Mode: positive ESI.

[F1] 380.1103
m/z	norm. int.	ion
335.1077	159
334.1045	706	C18H17NNaO4+ (CH2O2 lost)
313.1258	265
312.1227	1000
284.0911	76
What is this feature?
Ion formula probably C19H19NNaO6+. Another ion of the same compound would help confirm this. Eluted at 4.0 min.

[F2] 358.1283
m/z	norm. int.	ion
331.1000	223
330.0967	1000	C17H16NO6+ (C2H4 lost)
313.0894	73
312.0861	329	C17H14NO5+ (C2H6O lost)
284.0912	220	C16H14NO4+ (C3H6O2 lost)
267.0891	52	C13H15O6+ (C6H5N lost)
266.0809	229	C16H12NO3+ (C3H8O3 lost)
What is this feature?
Likely formula C19H19NO6 ([M+H]+, ion C19H20NO6+). Eluted at 4.0 min.
Candidates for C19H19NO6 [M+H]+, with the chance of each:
- CCOC(=O)c1cn2c(cc1=O)-c1cc3c(cc1CC2)OCC(O)CO3, p=10%
- none of these, p=90%

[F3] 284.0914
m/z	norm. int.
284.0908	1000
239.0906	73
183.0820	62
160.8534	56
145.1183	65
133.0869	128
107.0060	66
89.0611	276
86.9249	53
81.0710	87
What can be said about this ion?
Small ions: 89.0611 C4H9O2+, 81.0710 C6H9+. Commonly read as 89.0611 (polyethylene glycol unit), though other structures fit. Eluted at 4.0 min.

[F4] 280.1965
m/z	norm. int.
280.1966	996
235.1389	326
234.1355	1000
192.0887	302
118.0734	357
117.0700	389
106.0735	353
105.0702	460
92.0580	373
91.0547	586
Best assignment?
Ion formula probably C20H24N+. What was isolated is the M+2 isotope of that ion. Eluted at 4.1 min.

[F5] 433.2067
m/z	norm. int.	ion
433.2065	350	precursor
389.1801	86	C18H29O9+ (C2H4O lost)
217.1068	158	C10H17O5+
200.2371	64
173.0808	228	C8H13O4+
156.0735	108
155.0702	1000	C8H11O3+
129.0547	56	C6H9O3+
111.0443	134	C6H7O2+
83.0497	68	C5H7O+
Identity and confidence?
Tentatively 1,4,7,14,17,20-hexaoxacyclohexacosane-8,13,21,26-tetrone, O=C1CCCCC(=O)OCCOCCOC(=O)CCCCC(=O)OCCOCCO1 (C20H32O10, [M+H]+). Class: Carboxylic acids and derivatives. Eluted at 4.2 min.
Candidates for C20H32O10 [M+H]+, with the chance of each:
- 1,4,7,14,17,20-hexaoxacyclohexacosane-8,13,21,26-tetrone, O=C1CCCCC(=O)OCCOCCOC(=O)CCCCC(=O)OCCOCCO1, p=67%
- none of these, p=33%

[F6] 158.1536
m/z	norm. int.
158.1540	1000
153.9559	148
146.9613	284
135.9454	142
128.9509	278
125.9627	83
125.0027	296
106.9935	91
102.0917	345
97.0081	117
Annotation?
Ion formula probably C9H20NO+. Eluted at 4.3 min.

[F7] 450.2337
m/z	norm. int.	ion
434.2098	245
433.2065	785	C20H33O10+ (NH3 lost)
389.1809	93	C18H29O9+ (C2H7NO lost)
217.1074	175	C10H17O5+
173.0809	220	C8H13O4+
156.0736	99
155.0702	1000	C8H11O3+
111.0443	118	C6H7O2+
83.0505	48	C5H7O+
Best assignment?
[M+NH4]+ of C20H32O10, probably 1,4,7,14,17,20-hexaoxacyclohexacosane-8,13,21,26-tetrone, O=C1CCCCC(=O)OCCOCCOC(=O)CCCCC(=O)OCCOCCO1. Class: Carboxylic acids and derivatives. Eluted at 4.3 min.
Candidates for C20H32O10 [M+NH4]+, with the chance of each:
- 1,4,7,14,17,20-hexaoxacyclohexacosane-8,13,21,26-tetrone, O=C1CCCCC(=O)OCCOCCOC(=O)CCCCC(=O)OCCOCCO1, p=74%
- none of these, p=26%

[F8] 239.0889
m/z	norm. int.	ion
239.0887	1000	precursor
234.9624	36
200.2374	193
194.9456	39
133.0877	206	C6H13O3+
133.0782	42
89.0602	421	C4H9O2+
84.9610	118
83.0866	31	C6H11+
81.0712	38	C6H9+
Best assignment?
Likely formula C10H16O5 ([M+Na]+, ion C10H16NaO5+). This scan alone may not settle the call. Eluted at 4.3 min.

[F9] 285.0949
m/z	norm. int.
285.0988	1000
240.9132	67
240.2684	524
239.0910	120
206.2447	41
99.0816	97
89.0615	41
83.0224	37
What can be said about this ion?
Ion formula probably C11H18NaO7+. Another ion of the same compound would help confirm this. Eluted at 4.3 min.

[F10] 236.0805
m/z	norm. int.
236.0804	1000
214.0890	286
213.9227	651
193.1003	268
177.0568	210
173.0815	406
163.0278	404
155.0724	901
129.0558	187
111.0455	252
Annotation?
Not annotated. Eluted at 4.4 min.

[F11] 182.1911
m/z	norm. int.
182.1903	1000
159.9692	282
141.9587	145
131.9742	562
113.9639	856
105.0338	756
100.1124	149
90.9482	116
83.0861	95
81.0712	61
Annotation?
Ion formula probably C12H24N+. Much of the strong signal is not assigned to this ion. Eluted at 4.4 min.

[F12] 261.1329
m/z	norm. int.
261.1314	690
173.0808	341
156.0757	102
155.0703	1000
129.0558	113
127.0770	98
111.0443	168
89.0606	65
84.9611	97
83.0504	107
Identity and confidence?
Probably not a sample metabolite as such: magnesium adduct ion, MgC12H19N3O2+. Eluted at 4.4 min.

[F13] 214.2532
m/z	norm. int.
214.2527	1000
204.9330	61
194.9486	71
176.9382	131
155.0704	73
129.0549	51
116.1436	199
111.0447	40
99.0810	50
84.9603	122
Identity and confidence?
Ion formula probably C14H32N+. This scan alone may not settle the call. Eluted at 4.4 min.

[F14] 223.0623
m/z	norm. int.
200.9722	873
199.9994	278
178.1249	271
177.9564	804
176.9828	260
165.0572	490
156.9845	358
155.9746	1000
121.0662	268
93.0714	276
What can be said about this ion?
Small ions: 93.0714 C7H9+. Eluted at 4.4 min.

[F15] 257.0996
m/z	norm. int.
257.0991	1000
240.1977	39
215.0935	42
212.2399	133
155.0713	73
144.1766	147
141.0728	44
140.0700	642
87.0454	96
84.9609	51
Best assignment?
Ion formula probably C10H18NaO6+. Another ion of the same compound would help confirm this. Eluted at 4.5 min.

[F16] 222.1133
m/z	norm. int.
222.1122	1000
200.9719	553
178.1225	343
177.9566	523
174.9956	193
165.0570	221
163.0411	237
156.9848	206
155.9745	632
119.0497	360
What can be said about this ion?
Ion formula C12H16NO3+; adduct and structure open. Much of the strong signal is not assigned to this ion. Eluted at 4.5 min.

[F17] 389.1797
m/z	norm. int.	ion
389.1802	462	precursor
217.1070	188	C10H17O5+
173.0808	315	C8H13O4+
167.0363	76	C8H7O4+
156.0736	113
155.0702	1000	C8H11O3+
149.0233	734	C8H5O3+
129.0564	70	C6H9O3+
111.0444	142	C6H7O2+
83.0497	80	C5H7O+
Identity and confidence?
Tentatively 1,4,7,14,17-pentaoxacyclotricosane-8,13,18,23-tetrone, O=C1CCCCC(=O)OCCOC(=O)CCCCC(=O)OCCOCCO1 (C18H28O9, [M+H]+). Eluted at 4.5 min.
Candidates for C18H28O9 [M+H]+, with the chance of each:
- 1,4,7,14,17-pentaoxacyclotricosane-8,13,18,23-tetrone, O=C1CCCCC(=O)OCCOC(=O)CCCCC(=O)OCCOCCO1, p=65%
- none of these, p=35%

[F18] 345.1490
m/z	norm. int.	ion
345.1521	1000	precursor
279.7514	29
250.9410	86
232.9303	53
217.1102	41	C10H17O5+
173.0818	59	C8H13O4+
155.0721	122	C8H11O3+
91.0182	20
What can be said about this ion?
Tentatively bis[2-(2-hydroxyethoxy)ethyl] hexanedioate, O=C(CCCCC(=O)OCCOCCO)OCCOCCO (C14H26O8, [M+Na]+). Another ion of the same compound would help confirm this. Eluted at 4.5 min.

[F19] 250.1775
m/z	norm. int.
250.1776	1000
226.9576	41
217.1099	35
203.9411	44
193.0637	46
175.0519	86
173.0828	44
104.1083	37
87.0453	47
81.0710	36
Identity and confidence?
Ion formula probably C13H25NNaO2+. Another ion of the same compound would help confirm this. Eluted at 4.5 min.

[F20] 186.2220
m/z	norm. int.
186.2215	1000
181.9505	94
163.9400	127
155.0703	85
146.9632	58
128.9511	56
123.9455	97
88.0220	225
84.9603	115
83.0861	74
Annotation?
Ion formula probably C12H28N+. May be an in-source fragment. Eluted at 4.6 min.

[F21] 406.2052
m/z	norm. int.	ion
390.1837	326
389.1800	1000	C18H29O9+ (NH3 lost)
217.1105	188
173.0812	375	C8H13O4+
164.8692	43
156.0756	57
155.0701	814	C8H11O3+
130.1601	127
111.0452	63	C6H7O2+
What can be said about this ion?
[M+NH4]+ of C18H28O9; a weak lead is 1,4,7,14,17-pentaoxacyclotricosane-8,13,18,23-tetrone, O=C1CCCCC(=O)OCCOC(=O)CCCCC(=O)OCCOCCO1 or something close to it. Eluted at 4.6 min.
Candidates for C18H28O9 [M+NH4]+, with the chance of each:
- 1,4,7,14,17-pentaoxacyclotricosane-8,13,18,23-tetrone, O=C1CCCCC(=O)OCCOC(=O)CCCCC(=O)OCCOCCO1, p=36%
- none of these, p=64%

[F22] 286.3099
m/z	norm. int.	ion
286.3100	1000	precursor
268.3041	12
268.0961	59
242.2155	39
240.9136	14
198.2244	15	C13H28N+ (C5H12O lost)
187.2275	26
186.2218	142	C12H28N+
128.1451	35	C8H18N+
83.0869	85	C6H11+
Identity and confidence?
Ion formula probably C18H40NO+. This scan alone may not settle the call. Eluted at 4.6 min.

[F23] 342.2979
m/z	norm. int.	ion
342.2998	1000	precursor
325.2996	112
324.2892	336	C20H38NO2+ (H2O lost)
316.1218	47
298.1132	103
279.2912	100
278.2841	551	C19H36N+ (CH2O2 + H2O lost)
240.2321	783	C15H30NO+
166.1615	96	C11H20N+
103.0767	99	C5H11O2+
Best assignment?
Likely formula C20H39NO3 ([M+H]+, ion C20H40NO3+). This scan alone may not settle the call. Eluted at 4.6 min.

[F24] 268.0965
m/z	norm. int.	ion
268.0965	1000	precursor
240.1053	18	C15H14NO2+ (CO lost)
213.1133	31
212.1069	141	C14H14NO+ (C2O2 lost)
186.2232	18
184.1118	62	C13H14N+ (C3O3 lost)
103.0768	32
95.0867	18
89.0605	17
87.0454	30	C4H7O2+
Annotation?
Ion formula probably C16H14NO3+. Class: Coumarins and derivatives. Eluted at 4.7 min.
Candidates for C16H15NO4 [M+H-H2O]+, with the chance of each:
- Coumarin 343, O=C(O)c1cc2cc3c4c(c2oc1=O)CCCN4CCC3, p=30%
- none of these, p=70%

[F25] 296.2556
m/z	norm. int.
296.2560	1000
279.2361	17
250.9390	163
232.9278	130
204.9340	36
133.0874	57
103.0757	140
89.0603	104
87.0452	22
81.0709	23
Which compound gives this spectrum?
Small ions: 89.0603 C4H9O2+, 87.0452 C4H7O2+, 81.0709 C6H9+. Commonly read as 89.0603 (polyethylene glycol unit), though other structures fit. Eluted at 4.7 min.

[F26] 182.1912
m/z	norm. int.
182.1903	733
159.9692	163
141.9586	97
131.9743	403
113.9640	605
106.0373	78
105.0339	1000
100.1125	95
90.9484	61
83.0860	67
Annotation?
Ion formula probably C12H24N+. Much of the strong signal is not assigned to this ion. Eluted at 4.7 min.

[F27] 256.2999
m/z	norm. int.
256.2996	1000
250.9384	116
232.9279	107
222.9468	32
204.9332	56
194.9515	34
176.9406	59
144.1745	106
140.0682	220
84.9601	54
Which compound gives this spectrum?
Ion formula probably C17H38N+. This scan alone may not settle the call. Eluted at 4.7 min.

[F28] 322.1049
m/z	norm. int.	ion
322.1044	1000	precursor
261.1371	49
217.1067	397
199.0982	25
173.0809	202
155.0703	184	C8H11O3+
129.0557	17	C6H9O3+
111.0443	100	C6H7O2+
Annotation?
Likely formula C17H17NO4 ([M+Na]+, ion C17H17NNaO4+). Another ion of the same compound would help confirm this. Eluted at 4.8 min.

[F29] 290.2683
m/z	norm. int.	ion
290.2686	1000	precursor
243.2512	82
242.2476	322	C15H32NO+ (CH4O2 lost)
122.0814	75	C4H12NO3+
118.0866	39	C5H12NO2+
88.0762	61	C4H10NO+
83.0868	30	C6H11+
What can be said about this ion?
Likely formula C16H35NO3 ([M+H]+, ion C16H36NO3+). Class: Organonitrogen compounds. Eluted at 4.8 min.
Candidates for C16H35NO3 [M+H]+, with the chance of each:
- N,N-bis(2-hydroxyethyl)dodecan-1-amine oxide, CCCCCCCCCCCC[N+]([O-])(CCO)CCO, p=46%
- none of these, p=54%

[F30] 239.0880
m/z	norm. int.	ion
239.0887	1000	precursor
234.9638	64
217.9638	52
210.9244	42
200.2398	138
133.0878	144	C6H13O3+
123.0816	41	C8H11O+
95.0867	68	C7H11+
89.0603	388	C4H9O2+
84.9611	124
What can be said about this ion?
Tentatively Lactone G (AA-DEG), O=C1CCCCC(=O)OCCOCCO1 (C10H16O5, [M+Na]+). Another ion of the same compound would help confirm this. Eluted at 4.8 min.

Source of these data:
Instrument: Q Exactive
Study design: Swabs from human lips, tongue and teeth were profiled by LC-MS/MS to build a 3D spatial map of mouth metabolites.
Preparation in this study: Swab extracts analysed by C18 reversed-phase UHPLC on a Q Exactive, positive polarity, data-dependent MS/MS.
Sample metadata: method: C18 RP-UHPLC, Q Exactive, positive mode; run type: standard
Data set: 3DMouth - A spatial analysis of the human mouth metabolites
Tags: Human, Swab, Mouth, Teeth
